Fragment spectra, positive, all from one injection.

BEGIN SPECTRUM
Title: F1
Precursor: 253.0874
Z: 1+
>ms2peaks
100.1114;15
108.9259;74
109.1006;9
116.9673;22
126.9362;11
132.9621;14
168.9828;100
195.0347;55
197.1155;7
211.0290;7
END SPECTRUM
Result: Low-mass fragments fit 109.1006 C8H13+. Retention 35.2 min.

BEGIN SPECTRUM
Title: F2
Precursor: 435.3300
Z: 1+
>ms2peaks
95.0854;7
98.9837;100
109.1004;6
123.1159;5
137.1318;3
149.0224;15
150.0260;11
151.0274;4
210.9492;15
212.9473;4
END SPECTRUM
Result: Low-mass fragments fit 109.1004 C8H13+, 95.0854 C7H11+. Retention 35.4 min.

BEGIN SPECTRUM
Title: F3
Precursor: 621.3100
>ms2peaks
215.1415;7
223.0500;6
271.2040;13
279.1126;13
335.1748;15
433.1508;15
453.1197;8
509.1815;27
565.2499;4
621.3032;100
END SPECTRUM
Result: Mass differences fit C4H8 to 565.2499. Retention 35.5 min.

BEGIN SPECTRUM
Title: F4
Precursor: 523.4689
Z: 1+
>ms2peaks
95.0852;75 = C7H11+
97.1008;20 = C7H13+
109.1007;54 = C8H13+
111.1163;13 = C8H15+
123.1162;32 = C9H15+
137.1318;16 = C10H17+
151.1473;5 = C11H19+
211.2044;23 = C14H27O+
239.2356;15 = C16H31O+
523.4686;100 = C33H63O4+ (precursor)
END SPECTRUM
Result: Best ion formula, uncertain: C33H63O4+. Retention 35.6 min.

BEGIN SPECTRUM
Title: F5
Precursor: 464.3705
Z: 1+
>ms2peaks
97.0641;26 = C6H9O+
99.0435;39 = C5H7O2+
100.1116;100 = C6H14N+
123.0802;30 = C8H11O+
149.0223;43 = C8H5O3+
171.1369;42 = C10H19O2+
232.7870;17
307.1402;16
426.4216;19
446.3669;79
END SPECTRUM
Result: Best ion formula, uncertain: C28H50NO4+. Confidence 0.61. Retention 35.7 min.

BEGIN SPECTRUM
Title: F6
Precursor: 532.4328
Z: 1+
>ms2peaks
100.1115;100 = C6H14N+
136.0390;2
138.1431;2
196.1157;2
277.2165;2
353.0721;2
375.1697;14
431.2308;11
487.2932;3
495.3495;2
END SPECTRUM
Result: Best ion formula, uncertain: C33H58NO4+. This scan alone may not settle the call. Confidence 0.76. Retention 35.7 min.

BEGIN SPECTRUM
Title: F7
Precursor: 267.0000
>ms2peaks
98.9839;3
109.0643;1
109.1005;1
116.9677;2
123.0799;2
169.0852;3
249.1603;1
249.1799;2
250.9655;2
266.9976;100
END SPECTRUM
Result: Unknown. Retention 36.3 min.

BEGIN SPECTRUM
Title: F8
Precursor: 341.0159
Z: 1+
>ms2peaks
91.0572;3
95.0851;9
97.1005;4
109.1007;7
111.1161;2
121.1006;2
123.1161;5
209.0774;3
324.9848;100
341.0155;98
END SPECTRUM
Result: Ranked ion formulas (unconfirmed): C10H15O9P2+ 0.54; C12H15KO7P+ 0.11. Top candidate: [M+H]+ of C10H14O9P2. Assuming C10H15O9P2+: assigned ions: 324.9848 C9H11O9P2+, 123.1161 C9H15+, 109.1007 C8H13+, 97.1005 C7H13+, 95.0851 C7H11+. Retention 36.3 min.

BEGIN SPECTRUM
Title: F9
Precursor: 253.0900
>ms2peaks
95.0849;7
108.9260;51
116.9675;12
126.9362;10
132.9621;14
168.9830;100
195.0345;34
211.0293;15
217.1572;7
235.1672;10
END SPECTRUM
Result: Low-mass fragments fit 95.0849 C7H11+. Retention 36.3 min.

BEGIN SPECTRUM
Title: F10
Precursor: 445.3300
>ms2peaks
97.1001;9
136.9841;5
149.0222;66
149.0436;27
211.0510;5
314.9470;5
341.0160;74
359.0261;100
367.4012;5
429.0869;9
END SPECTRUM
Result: Reads as siloxane background ion. Confidence 0.95. Retention 36.4 min.

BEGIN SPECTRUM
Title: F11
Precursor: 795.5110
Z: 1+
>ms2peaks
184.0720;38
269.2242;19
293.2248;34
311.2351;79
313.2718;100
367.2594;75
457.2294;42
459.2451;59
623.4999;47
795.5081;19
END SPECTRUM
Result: No annotation. Retention 36.4 min.

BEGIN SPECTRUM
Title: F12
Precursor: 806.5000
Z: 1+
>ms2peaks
184.0047;3
219.1332;1
241.1083;8
370.1566;57 = C28H20N+
371.1239;4
588.3521;100 = C37H47N3NaO2+
589.3759;11
621.6333;3
788.7061;2
END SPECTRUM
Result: C48H69N3NaO6+; most likely C48H69N3O6 as [M+Na]+. No structure assigned. This scan alone may not settle the call. Confidence 0.75. Retention 36.9 min.
Possible structures for C48H69N3O6 [M+Na]+ (probability): Irganox 3114, CC(C)(C)c1cc(Cn2c(=O)n(Cc3cc(C(C)(C)C)c(O)c(C(C)(C)C)c3)c(=O)n(Cc3cc(C(C)(C)C)c(O)c(C(C)(C)C)c3)c2=O)cc(C(C)(C)C)c1O: 0.30; none of these: 0.70

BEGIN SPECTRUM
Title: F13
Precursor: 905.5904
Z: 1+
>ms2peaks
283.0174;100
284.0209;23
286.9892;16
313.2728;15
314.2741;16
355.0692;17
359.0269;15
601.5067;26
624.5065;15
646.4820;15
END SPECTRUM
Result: No annotation. Retention 37.0 min.

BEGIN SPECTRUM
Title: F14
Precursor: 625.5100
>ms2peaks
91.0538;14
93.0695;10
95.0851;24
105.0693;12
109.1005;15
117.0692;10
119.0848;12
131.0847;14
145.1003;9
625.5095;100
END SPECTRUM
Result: Ranked ion formulas (unconfirmed): C36H69N2O6+ 0.40. Low-mass fragments fit 145.1003 C11H13+, 131.0847 C10H11+, 119.0848 C9H11+, 117.0692 C9H9+, 109.1005 C8H13+, 105.0693 C8H9+, 95.0851 C7H11+, 93.0695 C7H9+, 91.0538 C7H7+. Often a marker: 91.0538 (benzyl or tropylium); isomers are possible. Retention 37.1 min.

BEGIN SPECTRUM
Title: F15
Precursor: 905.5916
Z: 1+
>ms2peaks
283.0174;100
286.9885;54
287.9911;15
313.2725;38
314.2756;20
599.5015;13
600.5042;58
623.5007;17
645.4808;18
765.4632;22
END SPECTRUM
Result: Unassigned. Retention 37.4 min.

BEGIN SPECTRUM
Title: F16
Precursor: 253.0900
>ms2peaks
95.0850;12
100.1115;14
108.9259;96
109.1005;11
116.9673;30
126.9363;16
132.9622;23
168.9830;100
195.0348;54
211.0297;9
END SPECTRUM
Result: Low-mass fragments fit 109.1005 C8H13+, 95.0850 C7H11+. Retention 37.4 min.

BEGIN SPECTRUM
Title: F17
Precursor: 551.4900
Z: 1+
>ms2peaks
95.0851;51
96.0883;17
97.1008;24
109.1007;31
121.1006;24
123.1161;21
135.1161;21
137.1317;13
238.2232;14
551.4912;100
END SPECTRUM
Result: Ranked ion formulas (unconfirmed): C37H63N2O+ 0.10. Low-mass fragments fit 137.1317 C10H17+, 135.1161 C10H15+, 123.1161 C9H15+, 121.1006 C9H13+, 109.1007 C8H13+, 97.1008 C7H13+, 95.0851 C7H11+. Retention 37.5 min.

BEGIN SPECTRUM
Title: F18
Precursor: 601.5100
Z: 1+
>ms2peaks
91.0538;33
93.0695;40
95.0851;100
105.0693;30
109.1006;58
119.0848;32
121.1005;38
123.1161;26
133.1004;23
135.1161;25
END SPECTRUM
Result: Ranked ion formulas (unconfirmed): C34H69N2O6+ 0.60. Top candidate: [M+NH4]+ of C34H65NO6. Assuming C34H69N2O6+: assigned ions: 135.1161 C10H15+, 133.1004 C10H13+, 123.1161 C9H15+, 121.1005 C9H13+, 119.0848 C9H11+, 109.1006 C8H13+, 105.0693 C8H9+, 95.0851 C7H11+, 93.0695 C7H9+, 91.0538 C7H7+. Retention 38.0 min.

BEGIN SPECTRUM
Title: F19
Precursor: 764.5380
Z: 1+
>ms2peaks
135.0081;6
135.1604;6
175.9066;6
184.0723;100 = C5H15NO4P+
185.0759;9
198.9729;80
216.9812;7
487.2480;6
579.5237;6
719.7902;6
END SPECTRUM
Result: Best ion formula, uncertain: C40H79NO10P+. This scan alone may not settle the call. Confidence 0.74. Retention 38.3 min.

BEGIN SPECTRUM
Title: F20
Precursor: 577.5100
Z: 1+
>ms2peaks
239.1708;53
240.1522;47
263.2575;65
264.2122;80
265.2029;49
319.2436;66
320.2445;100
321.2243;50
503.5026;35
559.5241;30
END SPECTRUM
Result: Not annotated. Retention 38.4 min.

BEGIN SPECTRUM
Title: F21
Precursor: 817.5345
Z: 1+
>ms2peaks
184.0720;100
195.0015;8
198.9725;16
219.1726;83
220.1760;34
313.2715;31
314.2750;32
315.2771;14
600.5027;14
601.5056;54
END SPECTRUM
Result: Unknown. Retention 38.6 min.

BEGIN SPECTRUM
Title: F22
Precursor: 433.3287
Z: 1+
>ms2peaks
98.9837;78
111.9781;1
131.9244;1
133.9660;1
149.0224;100 = C8H5O3+
208.9517;9
210.9489;13
223.0173;1
313.2730;2
319.8086;1
END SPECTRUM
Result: Best ion formula, uncertain: C27H45O4+. Confidence 0.58. Retention 39.0 min.
Possible structures for C27H44O4 [M+H]+ (probability): 2-O-decyl 1-O-nonyl benzene-1,2-dicarboxylate, CCCCCCCCCCOC(=O)c1ccccc1C(=O)OCCCCCCCCC: 0.16; none of these: 0.84

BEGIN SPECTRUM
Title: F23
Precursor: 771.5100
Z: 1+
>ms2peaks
95.0851;5 = C7H11+
120.9655;4
176.9911;6 = C3H7NaO5P+
184.0721;8
195.0017;100 = C3H9NaO6P+
196.0052;16
197.0060;14
222.0121;3
313.2719;5 = C19H37O3+
577.5052;7
END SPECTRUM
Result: Best ion formula, uncertain: C40H77NaO10P+. Retention 39.0 min.

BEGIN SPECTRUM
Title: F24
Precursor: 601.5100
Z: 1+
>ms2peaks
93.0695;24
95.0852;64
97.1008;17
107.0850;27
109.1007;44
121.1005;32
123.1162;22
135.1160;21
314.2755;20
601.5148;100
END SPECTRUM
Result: Ranked ion formulas (unconfirmed): C34H69N2O6+ 0.68. Assuming C34H69N2O6+: peaks explained: 135.1160 C10H15+, 123.1162 C9H15+, 121.1005 C9H13+, 109.1007 C8H13+, 107.0850 C8H11+, 97.1008 C7H13+, 95.0852 C7H11+, 93.0695 C7H9+. Retention 39.0 min.

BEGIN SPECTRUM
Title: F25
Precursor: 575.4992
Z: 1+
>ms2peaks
95.0851;67 = C7H11+
97.1008;16 = C7H13+
107.0850;10 = C8H11+
109.1007;44 = C8H13+
121.1006;15 = C9H13+
123.1161;29 = C9H15+
137.1318;12 = C10H17+
239.2355;11 = C16H31O+
263.2352;16 = C18H31O+
575.4998;100 = C37H67O4+ (precursor)
END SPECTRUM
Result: Best ion formula, uncertain: C37H67O4+. Confidence 0.56. Retention 39.2 min.

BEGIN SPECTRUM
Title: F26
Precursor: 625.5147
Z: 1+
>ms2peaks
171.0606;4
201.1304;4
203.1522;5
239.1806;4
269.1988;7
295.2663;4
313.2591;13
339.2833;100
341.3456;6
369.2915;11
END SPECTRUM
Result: Ion formula C41H69O4+; adduct and structure open. This scan alone may not settle the call. Much of the strong signal is not assigned to this ion. Retention 39.2 min.

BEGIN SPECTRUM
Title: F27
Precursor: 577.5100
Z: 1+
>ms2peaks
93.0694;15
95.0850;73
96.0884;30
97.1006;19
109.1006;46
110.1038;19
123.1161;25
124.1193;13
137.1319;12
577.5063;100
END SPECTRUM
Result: Low-mass fragments fit 137.1319 C10H17+, 123.1161 C9H15+, 109.1006 C8H13+, 97.1006 C7H13+, 95.0850 C7H11+, 93.0694 C7H9+. Retention 39.4 min.

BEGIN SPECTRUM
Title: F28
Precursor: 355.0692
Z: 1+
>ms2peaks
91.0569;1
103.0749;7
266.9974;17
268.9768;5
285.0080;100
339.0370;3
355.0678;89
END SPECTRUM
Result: Reads as siloxane background ion. Confidence 0.95. Retention 39.6 min.

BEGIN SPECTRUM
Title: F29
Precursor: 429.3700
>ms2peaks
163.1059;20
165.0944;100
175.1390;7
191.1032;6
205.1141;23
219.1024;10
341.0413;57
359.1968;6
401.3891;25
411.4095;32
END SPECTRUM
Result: Ion formula C29H49O2+; adduct and structure open. This scan alone may not settle the call. Much of the strong signal is not assigned to this ion. Retention 39.7 min.

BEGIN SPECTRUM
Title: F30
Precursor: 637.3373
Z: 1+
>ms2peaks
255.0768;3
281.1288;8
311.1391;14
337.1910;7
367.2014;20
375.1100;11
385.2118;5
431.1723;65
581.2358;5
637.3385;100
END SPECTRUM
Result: Ranked ion formulas (unconfirmed): C34H55O7P2+ 0.47. Retention 39.8 min.

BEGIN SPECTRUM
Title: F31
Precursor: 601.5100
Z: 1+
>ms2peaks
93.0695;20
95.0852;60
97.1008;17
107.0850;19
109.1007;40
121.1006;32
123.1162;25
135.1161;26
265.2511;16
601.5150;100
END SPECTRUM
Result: Low-mass fragments fit 135.1161 C10H15+, 123.1162 C9H15+, 121.1006 C9H13+, 109.1007 C8H13+, 107.0850 C8H11+, 97.1008 C7H13+, 95.0852 C7H11+, 93.0695 C7H9+. Retention 40.0 min.

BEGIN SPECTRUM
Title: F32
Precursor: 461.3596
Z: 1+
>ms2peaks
95.0851;4
100.1116;2
149.0224;100 = C8H5O3+
154.1579;19
155.1618;8
167.0324;7 = C8H7O4+
181.0818;3
255.1188;4
341.3017;7 = C21H41O3+ (loss of C8H8O)
387.1689;4
END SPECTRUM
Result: Best ion formula, uncertain: C29H49O4+. This spectrum alone may not be enough to confirm it. Confidence 0.70. Retention 40.0 min.

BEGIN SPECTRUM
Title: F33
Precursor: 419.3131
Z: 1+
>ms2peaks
128.8568;4
149.0223;100 = C8H5O3+
153.0545;4
231.9908;4
319.7186;4
351.7903;4
360.8366;23
END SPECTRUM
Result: C26H43O4+; most likely C26H42O4 as [M+H]+. No structure assigned. Likely class: Benzene and substituted derivatives. Confidence 0.70. Retention 40.3 min.
Possible structures for C26H42O4 [M+H]+ (probability): Diisononyl phthalate, CC(C)CCCCCCOC(=O)c1ccccc1C(=O)OCCCCCCC(C)C: 0.29; Octyl decyl phthalate, CCCCCCCCCCOC(=O)c1ccccc1C(=O)OCCCCCCCC: 0.05; Dinonyl phthalate, CCCCCCCCCOC(=O)c1ccccc1C(=O)OCCCCCCCCC: 0.03; none of these: 0.63

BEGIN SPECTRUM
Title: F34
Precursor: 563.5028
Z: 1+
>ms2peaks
95.0851;50 = C7H11+
97.1007;23 = C7H13+
109.1007;36 = C8H13+
121.1005;21 = C9H13+
123.1161;17 = C9H15+
135.1161;22 = C10H15+
149.1316;12 = C11H17+
239.2354;11 = C16H31O+
251.2352;18 = C17H31O+
563.5001;100 = C36H67O4+ (precursor)
END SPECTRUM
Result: Best ion formula, uncertain: C36H67O4+. Retention 40.4 min.

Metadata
Species: Mus musculus
Acquired on: LTQ Orbitrap Velos
Study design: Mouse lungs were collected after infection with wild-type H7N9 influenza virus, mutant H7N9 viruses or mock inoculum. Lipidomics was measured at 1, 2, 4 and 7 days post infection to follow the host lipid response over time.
Run details: method: lipidomics LC-MS/MS positive mode, LTQ Orbitrap Velos; time: 1 days; material: lung
Project: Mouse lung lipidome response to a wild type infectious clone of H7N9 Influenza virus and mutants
